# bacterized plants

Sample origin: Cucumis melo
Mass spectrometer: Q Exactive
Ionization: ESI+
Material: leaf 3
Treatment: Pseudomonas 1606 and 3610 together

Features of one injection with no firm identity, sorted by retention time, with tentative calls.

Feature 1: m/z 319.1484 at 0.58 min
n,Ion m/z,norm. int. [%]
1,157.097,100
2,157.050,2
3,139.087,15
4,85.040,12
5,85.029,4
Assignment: Low-mass fragments fit 157.097 C7H13N2O2+, 139.087 C7H11N2O+, 85.040 C3H5N2O+. Candidate ion formulas, none certain: C17H23N2O2S+ (93% of fragment height). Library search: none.

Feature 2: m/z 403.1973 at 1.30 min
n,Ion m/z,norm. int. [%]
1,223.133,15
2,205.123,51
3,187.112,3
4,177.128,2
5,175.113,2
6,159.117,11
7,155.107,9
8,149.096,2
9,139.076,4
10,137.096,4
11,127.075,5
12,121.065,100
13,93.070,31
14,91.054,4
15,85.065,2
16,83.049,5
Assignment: C19H31O9+; most likely C19H30O9 as [M+H]+. No structure assigned. Confidence 0.84.
Peak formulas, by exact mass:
  223.133 = C13H19O3+
  205.123 = C13H17O2+
  159.117 = C12H15+
  155.107 = C9H15O2+
  127.075 = C7H11O2+
  121.065 = C8H9O+
  93.070 = C7H9+
  91.054 = C7H7+
  83.049 = C5H7O+

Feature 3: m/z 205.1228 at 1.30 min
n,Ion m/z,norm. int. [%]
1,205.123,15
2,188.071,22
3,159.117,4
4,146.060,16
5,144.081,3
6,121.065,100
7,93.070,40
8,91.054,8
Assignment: The ion is C13H17O2+. A better scan would help confirm this. Confidence 0.98.
Peak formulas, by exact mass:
  205.123 = C13H17O2+ precursor
  121.065 = C8H9O+ loss of C5H8O
  93.070 = C7H9+
  91.054 = C7H7+

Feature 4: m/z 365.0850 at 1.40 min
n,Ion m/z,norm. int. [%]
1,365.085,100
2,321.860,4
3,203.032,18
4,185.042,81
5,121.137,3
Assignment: C15H18NaO9+; most likely C15H18O9 as [M+Na]+. No structure assigned. Confidence 0.71.
Peak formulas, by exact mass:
  365.085 = C15H18NaO9+ precursor
  203.032 = C9H8NaO4+
  185.042 = C6H10NaO5+
Possible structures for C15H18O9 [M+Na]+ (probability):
  Caffeic acid 3-glucoside, O=C(O)C=Cc1ccc(O)c(OC2OC(CO)C(O)C(O)C2O)c1: 0.28
  Glucocaffeic acid, O=C(O)C=Cc1ccc(OC2OC(CO)C(O)C(O)C2O)c(O)c1: 0.06
  O=C(O)C(=Cc1ccc(O)cc1)OC1OC(CO)C(O)C(O)C1O: 0.03
  something else: 0.63

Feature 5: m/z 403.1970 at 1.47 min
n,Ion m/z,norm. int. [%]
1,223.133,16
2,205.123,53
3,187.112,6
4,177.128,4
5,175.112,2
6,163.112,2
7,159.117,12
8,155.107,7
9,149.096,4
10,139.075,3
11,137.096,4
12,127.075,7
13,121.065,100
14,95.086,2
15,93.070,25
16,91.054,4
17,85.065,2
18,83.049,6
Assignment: C19H31O9+; most likely C19H30O9 as [M+H]+. No structure assigned. Confidence 0.84.
Peak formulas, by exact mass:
  223.133 = C13H19O3+
  205.123 = C13H17O2+
  187.112 = C13H15O+
  177.128 = C12H17O+
  159.117 = C12H15+
  155.107 = C9H15O2+
  127.075 = C7H11O2+
  121.065 = C8H9O+
  93.070 = C7H9+
  83.049 = C5H7O+

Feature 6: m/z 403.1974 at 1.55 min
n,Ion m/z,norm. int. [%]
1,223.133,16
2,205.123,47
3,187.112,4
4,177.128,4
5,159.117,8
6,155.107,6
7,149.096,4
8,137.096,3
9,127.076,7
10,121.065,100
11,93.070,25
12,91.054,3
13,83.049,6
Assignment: C19H31O9+; most likely C19H30O9 as [M+H]+. No structure assigned. Confidence 0.84.
Peak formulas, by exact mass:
  223.133 = C13H19O3+
  205.123 = C13H17O2+
  187.112 = C13H15O+
  177.128 = C12H17O+
  159.117 = C12H15+
  155.107 = C9H15O2+
  149.096 = C10H13O+
  127.076 = C7H11O2+
  121.065 = C8H9O+
  93.070 = C7H9+
  83.049 = C5H7O+

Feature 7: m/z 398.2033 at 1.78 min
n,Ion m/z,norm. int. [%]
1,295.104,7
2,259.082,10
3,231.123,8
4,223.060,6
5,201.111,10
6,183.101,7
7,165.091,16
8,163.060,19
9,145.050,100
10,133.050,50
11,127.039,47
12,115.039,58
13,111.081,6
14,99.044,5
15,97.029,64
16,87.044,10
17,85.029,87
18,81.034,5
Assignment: Tentatively C=C(C)CCOC1OC(COC2OCC(O)C(O)C2O)C(O)C(O)C1O or a related isomer (C16H28O10, [M+NH4]+). Class: Fatty Acyls. Confidence 0.52.
Peak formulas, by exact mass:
  295.104 = C11H19O9+
  231.123 = C11H19O5+
  183.101 = C10H15O3+
  165.091 = C10H13O2+
  163.060 = C6H11O5+
  145.050 = C6H9O4+
  133.050 = C5H9O4+
  127.039 = C6H7O3+
  115.039 = C5H7O3+
  111.081 = C7H11O+
  99.044 = C5H7O2+
  97.029 = C5H5O2+
  87.044 = C4H7O2+
  85.029 = C4H5O2+
  81.034 = C5H5O+
Possible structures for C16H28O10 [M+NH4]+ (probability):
  C=C(C)CCOC1OC(COC2OCC(O)C(O)C2O)C(O)C(O)C1O: 0.08
  C=C(C)CCOC1OC(COC2OC(CO)C(O)C2O)C(O)C(O)C1O: 0.05
  CCC=CCOC1OC(COC2OCC(O)C(O)C2O)C(O)C(O)C1O: 0.05
  something else: 0.82

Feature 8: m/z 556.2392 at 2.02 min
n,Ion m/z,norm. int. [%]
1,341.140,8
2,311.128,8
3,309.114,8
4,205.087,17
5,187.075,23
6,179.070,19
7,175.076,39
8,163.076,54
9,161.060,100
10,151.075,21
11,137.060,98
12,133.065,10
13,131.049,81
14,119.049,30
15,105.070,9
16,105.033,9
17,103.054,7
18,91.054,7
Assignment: Tentatively COc1cc(C(OC2OC(CO)C(O)C(O)C2O)C(CO)Oc2ccc(C=CCO)cc2OC)ccc1O or a related isomer (C26H34O12, [M+NH4]+). Confidence 0.53.
Peak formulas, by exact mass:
  205.087 = C12H13O3+
  187.075 = C12H11O2+
  179.070 = C10H11O3+
  175.076 = C11H11O2+
  163.076 = C10H11O2+
  161.060 = C10H9O2+
  151.075 = C9H11O2+
  137.060 = C8H9O2+
  133.065 = C9H9O+
  131.049 = C9H7O+
  119.049 = C8H7O+
  105.070 = C8H9+
  105.033 = C7H5O+
  103.054 = C8H7+
  91.054 = C7H7+
Possible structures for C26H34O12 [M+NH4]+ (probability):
  Citrusin A, COc1cc(C=CCO)ccc1OC(CO)C(O)c1ccc(OC2OC(CO)C(O)C(O)C2O)c(OC)c1: 0.30
  COc1ccc(C(OC2OC(CO)C(O)C(O)C2O)C(CO)Oc2ccc(C=CCO)cc2OC)cc1O: 0.13
  COc1cc(C(OC2OC(CO)C(O)C(O)C2O)C(CO)Oc2ccc(C=CCO)cc2OC)ccc1O: 0.11
  COc1cc(C(O)C(CO)Oc2ccc(C=CCOC3OC(CO)C(O)C(O)C3O)cc2OC)ccc1O: 0.07
  COc1cc(C(O)C(COC2OC(CO)C(O)C(O)C2O)Oc2ccc(C=CCO)cc2OC)ccc1O: 0.07
  something else: 0.32

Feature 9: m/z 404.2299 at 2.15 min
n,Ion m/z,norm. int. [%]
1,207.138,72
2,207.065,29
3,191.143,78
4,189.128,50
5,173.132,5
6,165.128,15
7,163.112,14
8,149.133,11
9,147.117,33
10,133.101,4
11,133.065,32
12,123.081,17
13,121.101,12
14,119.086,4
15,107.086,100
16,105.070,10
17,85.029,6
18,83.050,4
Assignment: C19H34NO8+; most likely C19H30O8 as [M+NH4]+. No structure assigned. Confidence 0.81.
Peak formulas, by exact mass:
  207.138 = C13H19O2+
  207.065 = C11H11O4+
  191.143 = C13H19O+
  189.128 = C13H17O+
  173.132 = C13H17+
  165.128 = C11H17O+
  163.112 = C11H15O+
  149.133 = C11H17+
  147.117 = C11H15+
  133.101 = C10H13+
  133.065 = C9H9O+
  123.081 = C8H11O+
  121.101 = C9H13+
  107.086 = C8H11+
  105.070 = C8H9+
  85.029 = C4H5O2+

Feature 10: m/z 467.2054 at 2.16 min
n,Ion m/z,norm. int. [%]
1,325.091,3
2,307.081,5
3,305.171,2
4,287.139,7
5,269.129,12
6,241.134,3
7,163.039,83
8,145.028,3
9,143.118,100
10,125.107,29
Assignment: Best ion formula, uncertain: C22H31N2O9+. Confidence 0.68.
Peak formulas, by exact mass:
  307.081 = C15H15O7+
  287.139 = C16H19N2O3+
  269.129 = C16H17N2O2+
  163.039 = C9H7O3+
  143.118 = C7H15N2O+
  125.107 = C7H13N2+

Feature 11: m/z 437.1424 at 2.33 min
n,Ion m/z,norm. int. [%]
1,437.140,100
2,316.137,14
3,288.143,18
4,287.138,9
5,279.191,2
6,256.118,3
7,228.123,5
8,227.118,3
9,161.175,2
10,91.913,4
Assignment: No confident formula. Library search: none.

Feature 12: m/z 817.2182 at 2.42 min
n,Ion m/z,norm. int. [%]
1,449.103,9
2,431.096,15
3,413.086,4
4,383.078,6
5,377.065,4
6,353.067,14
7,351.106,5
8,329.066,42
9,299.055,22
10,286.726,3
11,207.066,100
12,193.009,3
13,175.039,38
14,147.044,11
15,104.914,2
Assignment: Tentatively 7-O-(6-sinapoylglucosyl)isoorientin, COc1cc(C=CC(=O)OCC2OC(Oc3cc4oc(-c5ccc(O)c(O)c5)cc(=O)c4c(O)c3C3OC(CO)C(O)C(O)C3O)C(O)C(O)C2O)cc(OC)c1O or a related isomer (C38H40O20, [M+H]+). Class: Flavonoids. Confidence 0.53.
Peak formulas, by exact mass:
  449.103 = C28H17O6+
  431.096 = C21H19O10+
  413.086 = C21H17O9+
  383.078 = C20H15O8+
  377.065 = C21H13O7+
  353.067 = C19H13O7+
  329.066 = C17H13O7+
  299.055 = C16H11O6+
  207.066 = C11H11O4+
  175.039 = C10H7O3+
  147.044 = C9H7O2+
Possible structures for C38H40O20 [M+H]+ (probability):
  7-O-(6-sinapoylglucosyl)isoorientin, COc1cc(C=CC(=O)OCC2OC(Oc3cc4oc(-c5ccc(O)c(O)c5)cc(=O)c4c(O)c3C3OC(CO)C(O)C(O)C3O)C(O)C(O)C2O)cc(OC)c1O: 0.27
  something else: 0.73

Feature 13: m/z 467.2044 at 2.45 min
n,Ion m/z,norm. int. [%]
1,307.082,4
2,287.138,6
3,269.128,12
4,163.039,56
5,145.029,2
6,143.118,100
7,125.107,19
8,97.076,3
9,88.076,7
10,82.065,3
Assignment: Best ion formula, uncertain: C22H31N2O9+. Confidence 0.68.
Peak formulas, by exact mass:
  307.082 = C15H15O7+
  269.128 = C16H17N2O2+
  163.039 = C9H7O3+
  143.118 = C7H15N2O+
  125.107 = C7H13N2+
  88.076 = C4H10NO+

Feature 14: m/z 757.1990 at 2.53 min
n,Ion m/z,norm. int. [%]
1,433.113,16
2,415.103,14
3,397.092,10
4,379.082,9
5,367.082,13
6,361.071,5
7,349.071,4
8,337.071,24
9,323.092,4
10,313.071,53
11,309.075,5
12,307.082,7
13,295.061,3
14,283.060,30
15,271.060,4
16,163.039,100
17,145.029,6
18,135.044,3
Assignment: Tentatively O=C(C=Cc1ccc(O)c(O)c1)OCC1OC(OC2C(c3c(O)cc4oc(-c5ccc(O)cc5)cc(=O)c4c3O)OC(CO)C(O)C2O)C(O)C(O)C1O or a related isomer (C36H36O18, [M+H]+). Class: Flavonoids. Confidence 0.53.
Peak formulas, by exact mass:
  433.113 = C21H21O10+
  415.103 = C21H19O9+
  397.092 = C21H17O8+
  379.082 = C21H15O7+
  367.082 = C20H15O7+
  361.071 = C21H13O6+
  337.071 = C19H13O6+
  313.071 = C17H13O6+
  309.075 = C18H13O5+
  307.082 = C15H15O7+
  283.060 = C16H11O5+
  163.039 = C9H7O3+
  145.029 = C9H5O2+
Possible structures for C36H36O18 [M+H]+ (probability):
  O=C(C=Cc1ccc(O)c(O)c1)OCC1OC(OC2C(c3c(O)cc4oc(-c5ccc(O)cc5)cc(=O)c4c3O)OC(CO)C(O)C2O)C(O)C(O)C1O: 0.23
  Isovitexin 7-O-(6'''-caffeoyl)-glucopyranoside, O=C(C=Cc1ccc(O)c(O)c1)OCC1OC(Oc2cc3oc(-c4ccc(O)cc4)cc(=O)c3c(O)c2C2OC(CO)C(O)C(O)C2O)C(O)C(O)C1O: 0.08
  something else: 0.69

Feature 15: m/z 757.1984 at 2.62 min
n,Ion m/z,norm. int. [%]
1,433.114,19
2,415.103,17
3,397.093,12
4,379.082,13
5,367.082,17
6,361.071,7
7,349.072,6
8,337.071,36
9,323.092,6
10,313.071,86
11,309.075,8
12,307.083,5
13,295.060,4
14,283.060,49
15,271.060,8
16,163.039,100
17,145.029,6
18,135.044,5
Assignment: Tentatively O=C(C=Cc1ccc(O)c(O)c1)OCC1OC(OC2C(c3c(O)cc4oc(-c5ccc(O)cc5)cc(=O)c4c3O)OC(CO)C(O)C2O)C(O)C(O)C1O or a related isomer (C36H36O18, [M+H]+). Class: Flavonoids. Confidence 0.53.
Peak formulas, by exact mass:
  433.114 = C21H21O10+
  415.103 = C21H19O9+
  397.093 = C21H17O8+
  379.082 = C21H15O7+
  367.082 = C20H15O7+
  361.071 = C21H13O6+
  349.072 = C20H13O6+
  337.071 = C19H13O6+
  323.092 = C19H15O5+
  313.071 = C17H13O6+
  309.075 = C18H13O5+
  295.060 = C17H11O5+
  283.060 = C16H11O5+
  271.060 = C15H11O5+
  163.039 = C9H7O3+
  145.029 = C9H5O2+
  135.044 = C8H7O2+
Possible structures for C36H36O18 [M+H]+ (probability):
  O=C(C=Cc1ccc(O)c(O)c1)OCC1OC(OC2C(c3c(O)cc4oc(-c5ccc(O)cc5)cc(=O)c4c3O)OC(CO)C(O)C2O)C(O)C(O)C1O: 0.23
  Isovitexin 7-O-(6'''-caffeoyl)-glucopyranoside, O=C(C=Cc1ccc(O)c(O)c1)OCC1OC(Oc2cc3oc(-c4ccc(O)cc4)cc(=O)c3c(O)c2C2OC(CO)C(O)C(O)C2O)C(O)C(O)C1O: 0.08
  something else: 0.69

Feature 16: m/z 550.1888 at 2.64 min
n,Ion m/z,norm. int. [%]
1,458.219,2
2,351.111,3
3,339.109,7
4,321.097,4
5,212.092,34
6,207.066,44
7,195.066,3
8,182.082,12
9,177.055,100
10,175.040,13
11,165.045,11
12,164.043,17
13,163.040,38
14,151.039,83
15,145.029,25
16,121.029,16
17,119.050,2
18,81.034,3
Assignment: Candidate ion formulas, none certain: C21H32N3O14+ (96% of fragment height). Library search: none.

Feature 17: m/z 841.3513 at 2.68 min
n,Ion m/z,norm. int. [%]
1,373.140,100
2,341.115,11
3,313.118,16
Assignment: Best ion formula, uncertain: C41H53N4O15+. Class: Tetrapyrroles and derivatives. A better scan would help confirm this. Confidence 0.83.
Peak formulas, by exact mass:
  373.140 = C19H21N2O6+
  341.115 = C18H17N2O5+
  313.118 = C17H17N2O4+

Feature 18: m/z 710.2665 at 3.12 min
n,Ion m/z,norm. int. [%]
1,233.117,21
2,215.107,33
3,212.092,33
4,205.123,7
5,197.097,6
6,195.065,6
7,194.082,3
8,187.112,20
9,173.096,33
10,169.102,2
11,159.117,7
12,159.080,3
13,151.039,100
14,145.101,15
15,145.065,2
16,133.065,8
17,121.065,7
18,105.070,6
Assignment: Best ion formula, uncertain: C33H44NO16+. Confidence 0.75.
Peak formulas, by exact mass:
  233.117 = C14H17O3+
  215.107 = C14H15O2+
  212.092 = C10H14NO4+
  205.123 = C13H17O2+
  197.097 = C14H13O+
  195.065 = C10H11O4+
  187.112 = C13H15O+
  173.096 = C12H13O+
  159.117 = C12H15+
  151.039 = C8H7O3+
  145.101 = C11H13+
  133.065 = C9H9O+
  121.065 = C8H9O+
  105.070 = C8H9+

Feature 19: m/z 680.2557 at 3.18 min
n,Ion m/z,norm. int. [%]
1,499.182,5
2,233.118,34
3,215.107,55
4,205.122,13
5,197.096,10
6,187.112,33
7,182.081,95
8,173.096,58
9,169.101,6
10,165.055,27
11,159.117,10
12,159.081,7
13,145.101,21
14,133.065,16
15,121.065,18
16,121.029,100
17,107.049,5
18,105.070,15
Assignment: Candidate ion formulas, none certain: C32H42NO15+ (100% of fragment height). If right, neutral C32H38O15, [M+NH4]+. Assuming C32H42NO15+: main product ions: 499.182 C23H31O12+, 233.118 C14H17O3+, 215.107 C14H15O2+, 205.122 C13H17O2+, 197.096 C14H13O+, 187.112 C13H15O+, 182.081 C9H12NO3+, 173.096 C12H13O+, 169.101 C13H13+, 165.055 C9H9O3+, 159.117 C12H15+, 159.081 C11H11O+, 145.101 C11H13+, 133.065 C9H9O+, 121.065 C8H9O+, 121.029 C7H5O2+, 107.049 C7H7O+, 105.070 C8H9+. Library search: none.

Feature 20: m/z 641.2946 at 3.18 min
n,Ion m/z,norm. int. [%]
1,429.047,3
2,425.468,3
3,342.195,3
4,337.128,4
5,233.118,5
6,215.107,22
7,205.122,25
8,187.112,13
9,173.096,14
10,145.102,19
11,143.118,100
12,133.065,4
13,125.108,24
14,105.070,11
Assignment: Low-mass fragments fit 145.102 C11H13+, 143.118 C7H15N2O+, 125.108 C7H13N2+, 105.070 C8H9+. Candidate ion formulas, none certain: C30H45N2O13+ (93% of fragment height). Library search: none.

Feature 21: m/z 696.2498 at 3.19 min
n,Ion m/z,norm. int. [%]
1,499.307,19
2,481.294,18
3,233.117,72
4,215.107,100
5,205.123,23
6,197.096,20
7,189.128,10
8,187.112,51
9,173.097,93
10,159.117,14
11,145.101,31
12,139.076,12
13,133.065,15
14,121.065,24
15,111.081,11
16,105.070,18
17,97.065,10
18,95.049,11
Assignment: Candidate ion formulas, none certain: C32H42NO16+ (96% of fragment height). If right, neutral C32H38O16, [M+NH4]+. Assuming C32H42NO16+: assigned ions: 233.117 C14H17O3+, 215.107 C14H15O2+, 205.123 C13H17O2+, 197.096 C14H13O+, 189.128 C13H17O+, 187.112 C13H15O+, 173.097 C12H13O+, 159.117 C12H15+, 145.101 C11H13+, 139.076 C8H11O2+, 133.065 C9H9O+, 121.065 C8H9O+, 111.081 C7H11O+, 105.070 C8H9+, 97.065 C6H9O+, 95.049 C6H7O+. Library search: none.

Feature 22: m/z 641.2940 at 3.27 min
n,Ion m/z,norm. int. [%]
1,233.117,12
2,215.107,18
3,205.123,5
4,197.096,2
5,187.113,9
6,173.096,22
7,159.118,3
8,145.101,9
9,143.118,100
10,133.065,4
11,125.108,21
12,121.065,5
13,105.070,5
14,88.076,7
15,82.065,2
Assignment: Low-mass fragments fit 145.101 C11H13+, 143.118 C7H15N2O+, 125.108 C7H13N2+, 88.076 C4H10NO+. Candidate ion formulas, none certain: C30H45N2O13+ (98% of fragment height). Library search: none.

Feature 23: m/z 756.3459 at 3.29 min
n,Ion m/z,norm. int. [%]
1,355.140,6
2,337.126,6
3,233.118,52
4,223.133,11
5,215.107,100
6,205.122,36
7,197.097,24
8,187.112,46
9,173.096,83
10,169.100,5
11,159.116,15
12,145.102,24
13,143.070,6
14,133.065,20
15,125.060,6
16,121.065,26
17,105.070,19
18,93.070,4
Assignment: Best ion formula, uncertain: C36H54NO16+. Confidence 0.57.
Peak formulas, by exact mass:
  355.140 = C17H23O8+
  233.118 = C14H17O3+
  223.133 = C13H19O3+
  215.107 = C14H15O2+
  205.122 = C13H17O2+
  197.097 = C14H13O+
  187.112 = C13H15O+
  173.096 = C12H13O+
  159.116 = C12H15+
  145.102 = C11H13+
  143.070 = C7H11O3+
  133.065 = C9H9O+
  125.060 = C7H9O2+
  121.065 = C8H9O+
  105.070 = C8H9+
  93.070 = C7H9+

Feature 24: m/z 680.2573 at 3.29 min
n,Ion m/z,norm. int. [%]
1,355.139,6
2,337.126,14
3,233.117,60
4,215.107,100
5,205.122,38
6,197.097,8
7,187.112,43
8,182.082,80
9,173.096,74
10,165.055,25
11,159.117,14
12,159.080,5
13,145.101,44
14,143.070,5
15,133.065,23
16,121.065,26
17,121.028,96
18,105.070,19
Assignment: Low-mass fragments fit 159.117 C12H15+, 145.101 C11H13+, 143.070 C7H11O3+, 121.065 C8H9O+, 105.070 C8H9+. Candidate ion formulas, none certain: C32H42NO15+ (96% of fragment height). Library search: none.

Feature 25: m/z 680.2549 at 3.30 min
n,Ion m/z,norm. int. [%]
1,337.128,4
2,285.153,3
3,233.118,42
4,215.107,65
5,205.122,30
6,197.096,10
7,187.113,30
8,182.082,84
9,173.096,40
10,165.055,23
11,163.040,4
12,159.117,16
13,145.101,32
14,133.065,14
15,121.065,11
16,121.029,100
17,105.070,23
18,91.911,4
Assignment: Low-mass fragments fit 159.117 C12H15+, 145.101 C11H13+, 121.065 C8H9O+, 105.070 C8H9+. Candidate ion formulas, none certain: C32H42NO15+ (96% of fragment height). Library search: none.
